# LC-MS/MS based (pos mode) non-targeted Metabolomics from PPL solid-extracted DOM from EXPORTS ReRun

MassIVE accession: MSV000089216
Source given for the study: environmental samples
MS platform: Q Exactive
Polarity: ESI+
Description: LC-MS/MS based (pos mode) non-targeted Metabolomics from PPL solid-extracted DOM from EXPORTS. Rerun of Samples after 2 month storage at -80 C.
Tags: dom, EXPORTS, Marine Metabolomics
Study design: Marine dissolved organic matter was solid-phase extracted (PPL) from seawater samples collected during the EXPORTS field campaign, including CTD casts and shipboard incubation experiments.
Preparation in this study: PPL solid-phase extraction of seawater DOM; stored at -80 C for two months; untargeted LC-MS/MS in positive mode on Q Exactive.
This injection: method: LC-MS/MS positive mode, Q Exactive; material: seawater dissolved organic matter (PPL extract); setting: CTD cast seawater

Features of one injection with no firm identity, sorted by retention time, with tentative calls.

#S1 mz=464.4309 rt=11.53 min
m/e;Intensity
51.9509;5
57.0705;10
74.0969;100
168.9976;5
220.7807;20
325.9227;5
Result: Fragments with one fitting formula: 74.0969 C4H12N+, 57.0705 C4H9+. Formula: undetermined. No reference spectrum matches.

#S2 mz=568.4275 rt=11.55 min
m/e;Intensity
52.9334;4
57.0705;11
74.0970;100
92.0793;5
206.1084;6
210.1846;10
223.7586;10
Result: Fragments with one fitting formula: 74.0970 C4H12N+, 57.0705 C4H9+. Formula: undetermined. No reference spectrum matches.

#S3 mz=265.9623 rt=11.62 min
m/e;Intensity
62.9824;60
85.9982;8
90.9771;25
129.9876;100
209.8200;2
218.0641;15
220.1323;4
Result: Reads as inorganic or metal-containing ion. (p = 0.80)

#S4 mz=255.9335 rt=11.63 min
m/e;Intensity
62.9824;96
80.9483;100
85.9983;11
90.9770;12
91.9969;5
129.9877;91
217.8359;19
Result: Reads as inorganic or metal-containing ion. (p = 0.80)

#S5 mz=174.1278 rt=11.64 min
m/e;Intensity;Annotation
73.0291;15;
84.0812;2;C5H10N+
102.0919;11;
118.0651;6;C8H8N+
132.0809;22;C9H10N+
144.0808;3;C10H10N+
145.0885;5;C10H11N+•
159.1044;7;C11H13N+•
174.1277;100;precursor
Result: Likely 2,2,4-Trimethyl-1,2-dihydroquinoline, CC1=CC(C)(C)Nc2ccccc21 (C12H15N, [M+H]+). Class: Quinolines and derivatives. (p = 0.76).
Candidates for C12H15N [M+H]+, with the chance of each: 2,2,4-Trimethyl-1,2-dihydroquinoline, CC1=CC(C)(C)Nc2ccccc21 (76%); not listed (24%)

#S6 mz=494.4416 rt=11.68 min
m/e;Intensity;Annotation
57.0147;4;
57.0705;9;C4H9+
74.0970;100;C4H12N+
79.0228;6;
118.9553;5;
217.2194;4;
238.8009;5;
303.3229;7;
326.2143;5;
Result: Tentative composition C27H60NO6+. Another ion of the same compound would help confirm this. (p = 0.68)

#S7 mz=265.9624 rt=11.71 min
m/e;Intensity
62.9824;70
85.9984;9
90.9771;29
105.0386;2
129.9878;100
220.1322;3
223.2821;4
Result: Reads as inorganic or metal-containing ion. (p = 0.80)

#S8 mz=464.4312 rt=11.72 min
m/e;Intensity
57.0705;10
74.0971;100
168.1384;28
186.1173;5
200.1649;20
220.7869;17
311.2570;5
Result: Fragments with one fitting formula: 168.1384 C10H18NO+, 74.0971 C4H12N+, 57.0705 C4H9+. Formula: undetermined. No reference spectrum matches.

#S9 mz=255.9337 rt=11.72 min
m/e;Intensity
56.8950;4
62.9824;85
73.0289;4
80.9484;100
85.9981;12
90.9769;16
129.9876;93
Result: Reads as inorganic or metal-containing ion. (p = 0.80)

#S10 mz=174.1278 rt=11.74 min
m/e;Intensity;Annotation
73.0291;11;
102.0916;10;
105.0129;2;
118.0656;8;C8H8N+
132.0809;17;C9H10N+
144.0804;2;C10H10N+
145.0885;5;C10H11N+•
158.0966;2;C11H12N+
159.1042;5;C11H13N+•
174.1278;100;precursor
Result: Likely 2,2,4-Trimethyl-1,2-dihydroquinoline, CC1=CC(C)(C)Nc2ccccc21 (C12H15N, [M+H]+). (p = 0.76).
Candidates for C12H15N [M+H]+, with the chance of each: 2,2,4-Trimethyl-1,2-dihydroquinoline, CC1=CC(C)(C)Nc2ccccc21 (76%); not listed (24%)

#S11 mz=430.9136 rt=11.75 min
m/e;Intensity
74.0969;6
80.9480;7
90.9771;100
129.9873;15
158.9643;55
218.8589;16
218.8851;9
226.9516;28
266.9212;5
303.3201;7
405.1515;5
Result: Probably not a sample metabolite as such: salt cluster ion, C6H6O12Na7+. (p = 0.84)

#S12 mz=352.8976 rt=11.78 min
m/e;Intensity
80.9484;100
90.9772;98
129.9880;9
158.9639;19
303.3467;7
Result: Reads as inorganic or metal-containing ion. (p = 0.80)

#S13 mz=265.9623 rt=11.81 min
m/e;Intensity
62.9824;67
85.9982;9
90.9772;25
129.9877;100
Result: Reads as inorganic or metal-containing ion. (p = 0.80)

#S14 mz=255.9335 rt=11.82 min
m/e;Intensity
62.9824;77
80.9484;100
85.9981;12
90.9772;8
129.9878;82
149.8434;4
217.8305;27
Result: Reads as inorganic or metal-containing ion. (p = 0.80)

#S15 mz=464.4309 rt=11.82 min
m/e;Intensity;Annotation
57.0703;8;C4H9+
74.0970;100;
82.1090;5;
106.0284;6;
203.0308;6;
303.3311;10;
325.8911;6;
357.1443;11;
Result: Composition C26H58NO5+; not identified further. A better scan would help confirm this. (p = 0.97)

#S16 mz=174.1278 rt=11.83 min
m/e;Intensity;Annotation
73.0292;8;
84.0814;3;C5H10N+
102.0919;9;
118.0653;5;C8H8N+
131.0729;2;
132.0809;22;C9H10N+
144.0804;2;C10H10N+
145.0885;6;C10H11N+•
158.0964;2;C11H12N+
159.1046;7;C11H13N+•
174.1277;100;precursor
Result: Likely 2,2,4-Trimethyl-1,2-dihydroquinoline, CC1=CC(C)(C)Nc2ccccc21 (C12H15N, [M+H]+). Class: Quinolines and derivatives. (p = 0.76).
Candidates for C12H15N [M+H]+, with the chance of each: 2,2,4-Trimethyl-1,2-dihydroquinoline, CC1=CC(C)(C)Nc2ccccc21 (76%); not listed (24%)
